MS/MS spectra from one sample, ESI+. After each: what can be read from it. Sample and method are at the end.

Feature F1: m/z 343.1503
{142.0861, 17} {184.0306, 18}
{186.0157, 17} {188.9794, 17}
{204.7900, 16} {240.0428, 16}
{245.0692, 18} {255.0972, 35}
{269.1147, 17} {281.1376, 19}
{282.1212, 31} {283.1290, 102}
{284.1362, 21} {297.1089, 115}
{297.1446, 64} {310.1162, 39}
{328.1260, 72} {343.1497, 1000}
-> Best ion formula, uncertain: C15H23N2O7+. It comes off at 2.2 min.
Annotated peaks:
- m/z 142.0861 C7H12NO2+
- m/z 186.0157 C7H6O6+•
- m/z 245.0692 C13H11NO4+•
- m/z 255.0972 C11H15N2O5+ loss of C4H8O2
- m/z 282.1212 C13H18N2O5+•
- m/z 283.1290 C13H19N2O5+ loss of C2H4O2
- m/z 284.1362 C13H20N2O5+•
- m/z 297.1089 C13H17N2O6+ loss of C2H6O
- m/z 297.1446 C14H21N2O5+ loss of CH2O2
- m/z 310.1162 C14H18N2O6+•
- m/z 328.1260 C14H20N2O7+•
- m/z 343.1497 C15H23N2O7+ precursor

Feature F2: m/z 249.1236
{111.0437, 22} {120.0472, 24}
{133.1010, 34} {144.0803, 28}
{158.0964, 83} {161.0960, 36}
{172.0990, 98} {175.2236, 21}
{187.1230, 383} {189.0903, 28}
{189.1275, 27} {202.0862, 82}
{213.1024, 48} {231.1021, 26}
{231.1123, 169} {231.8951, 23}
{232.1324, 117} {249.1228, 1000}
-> Ion C13H17N2O3+, likely [M+H]+ of C13H16N2O3; structure open. It comes off at 3.7 min.
Annotated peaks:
- m/z 111.0437 C6H7O2+ loss of C7H10N2O
- m/z 133.1010 C10H13+ loss of C3H4N2O3
- m/z 144.0803 C10H10N+ loss of C3H7NO3
- m/z 158.0964 C11H12N+ loss of C2H5NO3
- m/z 161.0960 C11H13O+ loss of C2H4N2O2
- m/z 172.0990 C11H12N2+•
- m/z 187.1230 C12H15N2+ loss of CH2O3
- m/z 189.0903 C12H13O2+ loss of CH4N2O
- m/z 202.0862 C12H12NO2+ loss of CH5NO
- m/z 213.1024 C13H13N2O+ loss of 2 H2O
- m/z 231.1123 C13H15N2O2+ loss of H2O
- m/z 249.1228 C13H17N2O3+ precursor

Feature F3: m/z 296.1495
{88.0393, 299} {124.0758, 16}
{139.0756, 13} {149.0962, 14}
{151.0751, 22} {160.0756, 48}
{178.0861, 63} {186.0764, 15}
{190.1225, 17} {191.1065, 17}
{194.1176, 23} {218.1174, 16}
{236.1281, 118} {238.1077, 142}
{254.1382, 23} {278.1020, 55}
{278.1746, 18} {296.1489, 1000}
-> Ion C15H22NO5+, likely [M+H]+ of C15H21NO5; structure open. It comes off at 3.9 min.
Annotated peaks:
- m/z 88.0393 C3H6NO2+
- m/z 124.0758 C7H10NO+ loss of C8H12O4
- m/z 139.0756 C8H11O2+ loss of C7H11NO3
- m/z 149.0962 C10H13O+ loss of C5H9NO4
- m/z 151.0751 C9H11O2+ loss of C6H11NO3
- m/z 160.0756 C10H10NO+ loss of C5H12O4
- m/z 178.0861 C10H12NO2+ loss of C5H10O3
- m/z 186.0764 C8H12NO4+ loss of C7H10O
- m/z 190.1225 C12H16NO+ loss of C3H6O4
- m/z 191.1065 C12H15O2+ loss of C3H7NO3
- m/z 194.1176 C11H16NO2+ loss of C4H6O3
- m/z 218.1174 C13H16NO2+ loss of C2H6O3
- m/z 236.1281 C13H18NO3+ loss of C2H4O2
- m/z 238.1077 C12H16NO4+ loss of C3H6O
- m/z 254.1382 C13H20NO4+ loss of C2H2O
- m/z 296.1489 C15H22NO5+ precursor

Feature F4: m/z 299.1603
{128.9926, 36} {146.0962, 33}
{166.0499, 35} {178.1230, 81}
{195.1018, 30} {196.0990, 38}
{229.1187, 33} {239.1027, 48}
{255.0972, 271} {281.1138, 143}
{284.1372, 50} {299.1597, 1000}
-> Ion C14H23N2O5+, likely [M+H]+ of C14H22N2O5; structure open. This scan alone may not settle the call. It comes off at 3.9 min.
Annotated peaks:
- m/z 128.9926 C3HN2O4+ loss of C11H22O
- m/z 146.0962 C10H12N+ loss of C4H11NO5
- m/z 166.0499 C8H8NO3+ loss of C6H15NO2
- m/z 178.1230 C11H16NO+ loss of C3H7NO4
- m/z 195.1018 C11H15O3+ loss of C3H8N2O2
- m/z 196.0990 C13H12N2+•
- m/z 229.1187 C10H17N2O4+ loss of C4H6O
- m/z 239.1027 C11H15N2O4+ loss of C3H8O
- m/z 255.0972 C11H15N2O5+ loss of C3H8
- m/z 284.1372 C13H20N2O5+•
- m/z 299.1597 C14H23N2O5+ precursor

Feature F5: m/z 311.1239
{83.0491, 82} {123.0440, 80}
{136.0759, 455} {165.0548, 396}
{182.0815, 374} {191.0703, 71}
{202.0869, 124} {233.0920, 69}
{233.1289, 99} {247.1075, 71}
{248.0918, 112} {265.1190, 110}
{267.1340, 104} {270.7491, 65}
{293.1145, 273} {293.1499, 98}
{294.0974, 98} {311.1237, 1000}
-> [M+H]+ of C14H18N2O6; best candidate, uncertain: Glutamyltyrosine, NC(CCC(=O)NC(Cc1ccc(O)cc1)C(=O)O)C(=O)O. It comes off at 4.1 min.
Structure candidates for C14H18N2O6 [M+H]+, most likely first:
- Glutamyltyrosine, NC(CCC(=O)NC(Cc1ccc(O)cc1)C(=O)O)C(=O)O 50%
- NC(=O)CCC(NC(Cc1ccc(O)cc1)C(=O)O)C(=O)O 25%
- alpha-Glutamyl-Tyrosine, NC(CCC(=O)O)C(=O)NC(Cc1ccc(O)cc1)C(=O)O 6%
- not listed 19%
Annotated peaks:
- m/z 83.0491 C5H7O+
- m/z 123.0440 C7H7O2+ loss of C7H12N2O4
- m/z 136.0759 C8H10NO+ loss of C6H9NO5
- m/z 165.0548 C9H9O3+ loss of C5H10N2O3
- m/z 182.0815 C9H12NO3+ loss of C5H7NO3
- m/z 191.0703 C11H11O3+ loss of C3H8N2O3
- m/z 202.0869 C12H12NO2+ loss of C2H7NO4
- m/z 233.0920 C12H13N2O3+ loss of C2H6O3
- m/z 233.1289 C13H17N2O2+ loss of CH2O4
- m/z 247.1075 C13H15N2O3+ loss of CH2O2 + H2O
- m/z 248.0918 C13H14NO4+ loss of CH5NO2
- m/z 265.1190 C13H17N2O4+ loss of CH2O2
- m/z 267.1340 C13H19N2O4+ loss of CO2
- m/z 294.0974 C14H16NO6+ loss of NH3
- m/z 311.1237 C14H19N2O6+ precursor

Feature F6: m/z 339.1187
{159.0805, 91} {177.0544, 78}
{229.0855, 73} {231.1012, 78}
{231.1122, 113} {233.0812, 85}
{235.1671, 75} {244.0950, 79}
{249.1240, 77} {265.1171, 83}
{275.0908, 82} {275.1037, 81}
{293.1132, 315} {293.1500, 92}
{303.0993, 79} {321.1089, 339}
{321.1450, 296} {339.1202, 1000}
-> Ion C15H19N2O7+, likely [M+H]+ of C15H18N2O7; structure open. It comes off at 4.5 min.
Structure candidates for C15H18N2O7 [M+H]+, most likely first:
- COc1cc(N2C(=O)NC(CCC(=O)O)C2=O)cc(OC)c1OC 44%
- not listed 56%
Annotated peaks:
- m/z 159.0805 C11H11O+ loss of C4H8N2O6
- m/z 177.0544 C10H9O3+ loss of C5H10N2O4
- m/z 229.0855 C14H13O3+ loss of CH6N2O4
- m/z 231.1012 C14H15O3+ loss of CH4N2O4
- m/z 231.1122 C13H15N2O2+ loss of C2H4O5
- m/z 233.0812 C13H13O4+ loss of C2H6N2O3
- m/z 244.0950 C11H16O6+•
- m/z 249.1240 C13H17N2O3+ loss of C2H2O4
- m/z 293.1132 C14H17N2O5+ loss of CH2O2
- m/z 321.1089 C15H17N2O6+ loss of H2O
- m/z 339.1202 C15H19N2O7+ precursor

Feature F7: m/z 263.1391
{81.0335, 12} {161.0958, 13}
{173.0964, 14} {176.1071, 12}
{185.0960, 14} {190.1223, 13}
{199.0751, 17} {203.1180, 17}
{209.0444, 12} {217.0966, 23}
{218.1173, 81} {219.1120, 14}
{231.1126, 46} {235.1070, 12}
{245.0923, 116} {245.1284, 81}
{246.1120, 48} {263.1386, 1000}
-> Best ion formula, uncertain: C14H19N2O3+. It comes off at 4.6 min.
Annotated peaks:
- m/z 81.0335 C5H5O+ loss of C9H14N2O2
- m/z 161.0958 C11H13O+ loss of C3H6N2O2
- m/z 173.0964 C12H13O+ loss of C2H6N2O2
- m/z 176.1071 C11H14NO+ loss of C3H5NO2
- m/z 185.0960 C13H13O+ loss of CH6N2O2
- m/z 190.1223 C12H16NO+ loss of C2H3NO2
- m/z 199.0751 C13H11O2+ loss of CH8N2O
- m/z 203.1180 C12H15N2O+ loss of C2H4O2
- m/z 217.0966 C12H13N2O2+ loss of C2H6O
- m/z 218.1173 C13H16NO2+ loss of CH3NO
- m/z 219.1120 C12H15N2O2+ loss of C2H4O
- m/z 231.1126 C13H15N2O2+ loss of CH4O
- m/z 235.1070 C12H15N2O3+ loss of C2H4
- m/z 245.1284 C14H17N2O2+ loss of H2O
- m/z 246.1120 C14H16NO3+ loss of NH3
- m/z 263.1386 C14H19N2O3+ precursor

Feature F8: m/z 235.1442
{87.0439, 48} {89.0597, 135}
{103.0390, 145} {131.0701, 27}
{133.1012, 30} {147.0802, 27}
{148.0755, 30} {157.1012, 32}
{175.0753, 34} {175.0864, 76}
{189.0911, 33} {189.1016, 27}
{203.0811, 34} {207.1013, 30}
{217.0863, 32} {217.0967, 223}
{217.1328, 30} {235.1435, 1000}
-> Best ion formula, uncertain: C13H19N2O2+. This ion alone may not settle the call. It comes off at 4.6 min.
Annotated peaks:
- m/z 87.0439 C4H7O2+ loss of C9H12N2
- m/z 133.1012 C10H13+ loss of C3H6N2O2
- m/z 147.0802 C10H11O+ loss of C3H8N2O
- m/z 148.0755 C9H10NO+ loss of C4H9NO
- m/z 157.1012 C12H13+ loss of CH6N2O2
- m/z 175.0753 C11H11O2+ loss of C2H8N2
- m/z 175.0864 C10H11N2O+ loss of C3H8O
- m/z 189.0911 C12H13O2+ loss of CH6N2
- m/z 189.1016 C11H13N2O+ loss of C2H6O
- m/z 217.1328 C13H17N2O+ loss of H2O
- m/z 235.1435 C13H19N2O2+ precursor

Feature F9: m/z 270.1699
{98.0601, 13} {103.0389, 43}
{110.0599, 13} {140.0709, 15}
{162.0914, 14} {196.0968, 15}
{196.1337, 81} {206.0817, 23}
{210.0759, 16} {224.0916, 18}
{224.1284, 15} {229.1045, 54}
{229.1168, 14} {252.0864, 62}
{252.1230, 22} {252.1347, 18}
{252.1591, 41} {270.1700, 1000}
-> Best ion formula, uncertain: C14H24NO4+. It comes off at 4.7 min.
Annotated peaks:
- m/z 98.0601 C5H8NO+ loss of C9H16O3
- m/z 103.0389 C4H7O3+ loss of C10H17NO
- m/z 110.0599 C6H8NO+ loss of C8H16O3
- m/z 140.0709 C7H10NO2+ loss of C7H14O2
- m/z 196.0968 C10H14NO3+ loss of C4H10O
- m/z 196.1337 C11H18NO2+ loss of C3H6O2
- m/z 224.1284 C12H18NO3+ loss of C2H6O
- m/z 252.1347 C14H20O4+•
- m/z 252.1591 C14H22NO3+ loss of H2O
- m/z 270.1700 C14H24NO4+ precursor

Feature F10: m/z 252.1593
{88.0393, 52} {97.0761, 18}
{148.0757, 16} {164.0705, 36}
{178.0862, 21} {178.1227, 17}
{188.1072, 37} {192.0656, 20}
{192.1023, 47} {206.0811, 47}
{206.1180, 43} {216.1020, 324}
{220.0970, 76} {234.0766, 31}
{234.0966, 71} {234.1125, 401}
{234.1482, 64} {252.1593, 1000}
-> Best ion formula, uncertain: C14H22NO3+. It comes off at 5.0 min.

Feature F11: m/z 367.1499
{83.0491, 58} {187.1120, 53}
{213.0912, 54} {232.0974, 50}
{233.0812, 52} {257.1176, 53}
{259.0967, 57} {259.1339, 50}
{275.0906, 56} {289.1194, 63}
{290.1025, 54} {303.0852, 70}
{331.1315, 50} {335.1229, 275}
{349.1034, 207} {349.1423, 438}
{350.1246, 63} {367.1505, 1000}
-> Best ion formula, uncertain: C17H23N2O7+. This scan alone may not settle the call. It comes off at 5.3 min.
Annotated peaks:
- m/z 83.0491 C5H7O+
- m/z 187.1120 C13H15O+ loss of C4H8N2O6
- m/z 213.0912 C14H13O2+ loss of C3H10N2O5
- m/z 232.0974 C13H14NO3+ loss of C4H9NO4
- m/z 233.0812 C13H13O4+ loss of C4H10N2O3
- m/z 257.1176 C16H17O3+ loss of CH6N2O4
- m/z 259.0967 C15H15O4+ loss of C2H8N2O3
- m/z 259.1339 C16H19O3+ loss of CH4N2O4
- m/z 275.0906 C15H15O5+ loss of C2H8N2O2
- m/z 290.1025 C15H16NO5+ loss of C2H7NO2
- m/z 303.0852 C16H15O6+ loss of CH8N2O
- m/z 335.1229 C16H19N2O6+ loss of CH4O
- m/z 350.1246 C17H20NO7+ loss of NH3
- m/z 367.1505 C17H23N2O7+ precursor

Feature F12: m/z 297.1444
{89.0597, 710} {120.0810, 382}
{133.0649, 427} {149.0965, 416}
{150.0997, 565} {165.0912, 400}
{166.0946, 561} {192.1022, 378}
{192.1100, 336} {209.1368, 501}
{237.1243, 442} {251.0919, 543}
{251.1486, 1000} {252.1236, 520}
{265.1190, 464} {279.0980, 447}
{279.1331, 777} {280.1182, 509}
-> Best ion formula, uncertain: C14H21N2O5+. This ion alone may not settle the call. It comes off at 5.4 min.
Annotated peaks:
- m/z 89.0597 C4H9O2+
- m/z 120.0810 C8H10N+ loss of C6H11NO5
- m/z 133.0649 C9H9O+ loss of C5H12N2O4
- m/z 149.0965 C10H13O+ loss of C4H8N2O4
- m/z 165.0912 C10H13O2+ loss of C4H8N2O3
- m/z 192.1022 C11H14NO2+ loss of C3H7NO3
- m/z 237.1243 C12H17N2O3+ loss of C2H4O2
- m/z 251.0919 C13H15O5+ loss of CH6N2
- m/z 252.1236 C13H18NO4+ loss of CH3NO
- m/z 265.1190 C13H17N2O4+ loss of CH4O
- m/z 279.1331 C14H19N2O4+ loss of H2O
- m/z 280.1182 C14H18NO5+ loss of NH3

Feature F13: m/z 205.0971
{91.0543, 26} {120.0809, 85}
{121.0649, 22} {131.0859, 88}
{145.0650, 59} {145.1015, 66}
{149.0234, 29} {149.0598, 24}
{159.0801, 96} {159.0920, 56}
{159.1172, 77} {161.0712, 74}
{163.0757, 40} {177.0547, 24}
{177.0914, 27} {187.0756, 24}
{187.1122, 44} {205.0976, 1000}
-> Best ion formula, uncertain: C11H13N2O2+. It comes off at 5.4 min.
Annotated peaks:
- m/z 91.0543 C7H7+ loss of C4H6N2O2
- m/z 120.0809 C8H10N+ loss of C3H3NO2
- m/z 121.0649 C8H9O+ loss of C3H4N2O
- m/z 131.0859 C10H11+ loss of CH2N2O2
- m/z 145.0650 C10H9O+ loss of CH4N2O
- m/z 149.0598 C9H9O2+ loss of C2H4N2
- m/z 159.0920 C10H11N2+ loss of CH2O2
- m/z 161.0712 C9H9N2O+ loss of C2H4O
- m/z 163.0757 C10H11O2+ loss of CH2N2
- m/z 205.0976 C11H13N2O2+ precursor

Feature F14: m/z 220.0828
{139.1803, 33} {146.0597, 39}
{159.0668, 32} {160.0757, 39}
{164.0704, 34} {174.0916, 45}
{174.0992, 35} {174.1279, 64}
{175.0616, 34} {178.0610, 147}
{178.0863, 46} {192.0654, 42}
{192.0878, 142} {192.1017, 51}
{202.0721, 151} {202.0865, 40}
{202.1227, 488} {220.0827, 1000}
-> Composition C9H10N5O2+; not identified further. It comes off at 5.6 min.

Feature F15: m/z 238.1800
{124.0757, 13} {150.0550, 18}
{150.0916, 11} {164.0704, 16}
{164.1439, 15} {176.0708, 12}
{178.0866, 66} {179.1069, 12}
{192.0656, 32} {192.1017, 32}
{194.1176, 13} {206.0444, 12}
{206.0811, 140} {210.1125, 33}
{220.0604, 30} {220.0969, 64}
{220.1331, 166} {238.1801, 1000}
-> Best ion formula, uncertain: C14H24NO2+. This spectrum alone may not be enough to confirm it. It comes off at 5.6 min.

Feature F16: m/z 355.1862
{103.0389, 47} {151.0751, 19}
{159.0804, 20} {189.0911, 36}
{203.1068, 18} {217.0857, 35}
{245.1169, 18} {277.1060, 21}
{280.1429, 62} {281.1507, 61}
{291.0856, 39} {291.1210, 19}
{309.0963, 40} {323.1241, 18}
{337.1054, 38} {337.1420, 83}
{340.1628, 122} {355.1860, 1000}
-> Small ions: 103.0389 C4H7O3+. No confident formula. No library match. It comes off at 5.7 min.

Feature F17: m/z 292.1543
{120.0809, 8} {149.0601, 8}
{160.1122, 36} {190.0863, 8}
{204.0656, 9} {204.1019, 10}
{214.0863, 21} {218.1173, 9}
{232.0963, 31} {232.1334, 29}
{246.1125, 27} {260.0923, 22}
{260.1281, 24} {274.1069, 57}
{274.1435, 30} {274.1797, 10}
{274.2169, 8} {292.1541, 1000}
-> Best ion formula, uncertain: C16H22NO4+. This spectrum alone may not be enough to confirm it. It comes off at 5.8 min.
Annotated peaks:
- m/z 120.0809 C8H10N+ loss of C8H12O4
- m/z 149.0601 C9H9O2+ loss of C7H13NO2
- m/z 160.1122 C11H14N+ loss of C5H8O4
- m/z 190.0863 C11H12NO2+ loss of C5H10O2
- m/z 204.0656 C11H10NO3+ loss of C5H12O
- m/z 204.1019 C12H14NO2+ loss of C4H8O2
- m/z 214.0863 C13H12NO2+ loss of C3H10O2
- m/z 218.1173 C13H16NO2+ loss of C3H6O2
- m/z 232.0963 C13H14NO3+ loss of C3H8O
- m/z 232.1334 C14H18NO2+ loss of C2H4O2
- m/z 246.1125 C14H16NO3+ loss of C2H6O
- m/z 260.1281 C15H18NO3+ loss of CH4O
- m/z 274.1435 C16H20NO3+ loss of H2O
- m/z 292.1541 C16H22NO4+ precursor

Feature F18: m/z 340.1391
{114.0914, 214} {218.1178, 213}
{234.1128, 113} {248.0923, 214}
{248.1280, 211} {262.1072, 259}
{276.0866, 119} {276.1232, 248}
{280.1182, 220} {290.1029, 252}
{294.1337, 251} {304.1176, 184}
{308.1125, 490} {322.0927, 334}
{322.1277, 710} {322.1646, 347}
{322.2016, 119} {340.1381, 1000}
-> Ion C16H22NO7+, likely [M+H]+ of C16H21NO7; structure open. It comes off at 5.9 min.
Annotated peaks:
- m/z 114.0914 C6H12NO+
- m/z 218.1178 C13H16NO2+ loss of C3H6O5
- m/z 234.1128 C13H16NO3+ loss of C3H6O4
- m/z 248.0923 C13H14NO4+ loss of C3H8O3
- m/z 248.1280 C14H18NO3+ loss of C2H4O4
- m/z 262.1072 C14H16NO4+ loss of C2H6O3
- m/z 276.0866 C14H14NO5+ loss of C2H8O2
- m/z 276.1232 C15H18NO4+ loss of CH2O2 + H2O
- m/z 280.1182 C14H18NO5+ loss of C2H4O2
- m/z 290.1029 C15H16NO5+ loss of CH6O2
- m/z 294.1337 C15H20NO5+ loss of CH2O2
- m/z 304.1176 C16H18NO5+ loss of 2 H2O
- m/z 308.1125 C15H18NO6+ loss of CH4O
- m/z 322.1277 C16H20NO6+ loss of H2O
- m/z 340.1381 C16H22NO7+ precursor

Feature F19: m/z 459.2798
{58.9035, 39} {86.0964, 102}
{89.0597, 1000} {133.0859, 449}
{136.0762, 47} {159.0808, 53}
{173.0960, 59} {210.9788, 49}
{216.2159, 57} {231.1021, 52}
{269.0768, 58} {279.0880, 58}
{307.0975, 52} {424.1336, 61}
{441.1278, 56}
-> Small ions: 133.0859 C6H13O3+, 89.0597 C4H9O2+, 86.0964 C5H12N+. Possible markers: 133.0859 (polyethylene glycol unit), 89.0597 (polyethylene glycol unit). No confident formula. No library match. It comes off at 5.9 min.

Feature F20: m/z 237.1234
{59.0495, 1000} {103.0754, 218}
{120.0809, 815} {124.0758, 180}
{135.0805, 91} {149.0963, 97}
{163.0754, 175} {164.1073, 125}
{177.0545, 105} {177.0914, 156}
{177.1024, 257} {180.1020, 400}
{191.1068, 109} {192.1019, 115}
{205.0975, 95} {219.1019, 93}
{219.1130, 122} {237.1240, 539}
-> [M+H]+ of C12H16N2O3; a weak lead is methyl (2S)-2-[(2-aminoacetyl)amino]-3-phenylpropanoate, COC(=O)C(Cc1ccccc1)NC(=O)CN or something close to it. Likely class: Carboxylic acids and derivatives. It comes off at 6.0 min.
Structure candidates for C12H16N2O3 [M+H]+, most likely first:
- methyl (2S)-2-[(2-aminoacetyl)amino]-3-phenylpropanoate, COC(=O)C(Cc1ccccc1)NC(=O)CN 51%
- not listed 49%
Annotated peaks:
- m/z 59.0495 C3H7O+ loss of C9H10N2O2
- m/z 103.0754 C5H11O2+ loss of C7H6N2O
- m/z 120.0809 C8H10N+ loss of C4H7NO3
- m/z 124.0758 C7H10NO+ loss of C5H7NO2
- m/z 135.0805 C9H11O+ loss of C3H6N2O2
- m/z 149.0963 C10H13O+ loss of C2H4N2O2
- m/z 163.0754 C10H11O2+ loss of C2H6N2O
- m/z 164.1073 C10H14NO+ loss of C2H3NO2
- m/z 177.0545 C10H9O3+ loss of C2H8N2
- m/z 177.0914 C11H13O2+ loss of CH4N2O
- m/z 177.1024 C10H13N2O+ loss of C2H4O2
- m/z 180.1020 C10H14NO2+ loss of C2H3NO
- m/z 192.1019 C11H14NO2+ loss of CH3NO
- m/z 205.0975 C11H13N2O2+ loss of CH4O
- m/z 219.1130 C12H15N2O2+ loss of H2O
- m/z 237.1240 C12H17N2O3+ precursor

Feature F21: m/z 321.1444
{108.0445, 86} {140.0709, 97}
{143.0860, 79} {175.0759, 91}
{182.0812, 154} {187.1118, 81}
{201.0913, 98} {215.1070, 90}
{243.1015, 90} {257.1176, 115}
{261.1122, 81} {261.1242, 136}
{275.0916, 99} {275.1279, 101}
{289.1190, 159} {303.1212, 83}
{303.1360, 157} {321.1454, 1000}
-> Composition C16H21N2O5+; not identified further. This scan alone may not settle the call. It comes off at 6.1 min.
Annotated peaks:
- m/z 108.0445 C6H6NO+
- m/z 140.0709 C7H10NO2+ loss of C9H11NO3
- m/z 143.0860 C11H11+ loss of C5H10N2O5
- m/z 175.0759 C11H11O2+ loss of C5H10N2O3
- m/z 182.0812 C9H12NO3+ loss of C7H9NO2
- m/z 187.1118 C13H15O+ loss of C3H6N2O4
- m/z 201.0913 C13H13O2+ loss of C3H8N2O3
- m/z 215.1070 C14H15O2+ loss of C2H6N2O3
- m/z 243.1015 C15H15O3+ loss of CH6N2O2
- m/z 261.1122 C15H17O4+ loss of CH4N2O
- m/z 261.1242 C14H17N2O3+ loss of C2H4O2
- m/z 275.0916 C15H15O5+ loss of CH6N2
- m/z 289.1190 C15H17N2O4+ loss of CH4O
- m/z 321.1454 C16H21N2O5+ precursor

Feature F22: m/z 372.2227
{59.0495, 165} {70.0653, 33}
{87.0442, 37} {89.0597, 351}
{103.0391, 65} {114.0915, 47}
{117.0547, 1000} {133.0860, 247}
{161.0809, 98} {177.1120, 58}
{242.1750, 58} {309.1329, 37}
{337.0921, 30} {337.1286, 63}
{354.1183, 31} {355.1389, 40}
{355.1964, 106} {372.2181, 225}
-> [M+NH4]+ of C15H30O9, probably COC(=O)COCCOCCOCCOCCOCCOCCO. Likely class: Carboxylic acids and derivatives. It comes off at 6.1 min.
Structure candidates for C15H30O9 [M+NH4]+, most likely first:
- COC(=O)COCCOCCOCCOCCOCCOCCO 71%
- O=C(O)CCOCCOCCOCCOCCOCCOCCO 5%
- not listed 24%
Annotated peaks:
- m/z 59.0495 C3H7O+
- m/z 89.0597 C4H9O2+
- m/z 103.0391 C4H7O3+
- m/z 117.0547 C5H9O3+
- m/z 133.0860 C6H13O3+
- m/z 161.0809 C7H13O4+
- m/z 177.1120 C8H17O4+ loss of C7H17NO5
- m/z 242.1750 C13H24NO3+ loss of C2H10O6
- m/z 355.1964 C15H31O9+ loss of NH3

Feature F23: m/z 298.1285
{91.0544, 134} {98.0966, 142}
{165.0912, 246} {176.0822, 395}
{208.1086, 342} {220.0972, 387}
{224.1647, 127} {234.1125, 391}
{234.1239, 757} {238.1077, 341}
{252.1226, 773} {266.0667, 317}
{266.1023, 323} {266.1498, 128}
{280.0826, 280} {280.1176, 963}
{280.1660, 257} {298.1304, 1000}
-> Losses from the precursor: H2O to 280.1176, CH2O2 to 252.1226, C2H4O2 to 238.1077, CH2O2 + H2O to 234.1125. Small ions: 165.0912 C10H13O2+, 98.0966 C6H12N+, 91.0544 C7H7+. No confident formula. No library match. It comes off at 6.1 min.

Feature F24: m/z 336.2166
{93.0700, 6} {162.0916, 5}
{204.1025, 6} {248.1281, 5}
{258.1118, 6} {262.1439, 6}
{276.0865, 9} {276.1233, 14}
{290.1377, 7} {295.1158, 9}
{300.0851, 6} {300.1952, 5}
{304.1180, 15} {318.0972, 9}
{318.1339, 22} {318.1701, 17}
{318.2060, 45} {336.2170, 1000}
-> Best ion formula, uncertain: C19H30NO4+. It comes off at 6.2 min.

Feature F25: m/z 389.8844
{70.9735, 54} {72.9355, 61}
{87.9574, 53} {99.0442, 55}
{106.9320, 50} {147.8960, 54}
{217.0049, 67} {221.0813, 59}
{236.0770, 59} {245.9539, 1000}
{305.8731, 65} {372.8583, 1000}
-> Likely inorganic or metal-containing ion. It comes off at 6.4 min.

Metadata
Listed for the study as a whole: Synechococcus, environmental samples
Mass spectrometer: Q Exactive
Preparation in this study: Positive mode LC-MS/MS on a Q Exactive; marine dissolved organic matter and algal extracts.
Method: positive mode MS/MS, Q Exactive
Title: DOM Interlab-LCMS 2021 - lab22
Tags: interlab study, DOM
